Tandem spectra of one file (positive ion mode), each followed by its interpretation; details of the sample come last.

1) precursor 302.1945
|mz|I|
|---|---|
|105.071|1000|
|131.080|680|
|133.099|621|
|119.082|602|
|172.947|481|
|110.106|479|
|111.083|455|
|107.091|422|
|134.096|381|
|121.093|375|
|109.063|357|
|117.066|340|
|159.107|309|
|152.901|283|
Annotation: Small ions: 134.096 C9H12N+, 105.071 C8H9+. No formula scored well. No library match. Retention 1281 s.

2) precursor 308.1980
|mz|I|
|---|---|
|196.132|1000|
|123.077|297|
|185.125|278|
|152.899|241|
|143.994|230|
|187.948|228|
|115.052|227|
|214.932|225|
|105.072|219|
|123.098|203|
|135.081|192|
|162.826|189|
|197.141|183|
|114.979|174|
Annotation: Best ion formula, uncertain: C16H26N3O3+. Much of the strong signal is not assigned to this ion. Retention 1279 s.

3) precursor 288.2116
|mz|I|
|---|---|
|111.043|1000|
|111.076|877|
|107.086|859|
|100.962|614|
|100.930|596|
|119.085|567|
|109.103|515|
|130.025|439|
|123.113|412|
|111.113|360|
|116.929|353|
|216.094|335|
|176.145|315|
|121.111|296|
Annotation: No formula scored well. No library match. Retention 1278 s.

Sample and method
Listed for the study as a whole: rat, mouse
MS platform: 6530 QTOF/MS
Preparation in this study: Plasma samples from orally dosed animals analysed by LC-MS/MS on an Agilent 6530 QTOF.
Material: plasma
Time: 2 h
Dataset: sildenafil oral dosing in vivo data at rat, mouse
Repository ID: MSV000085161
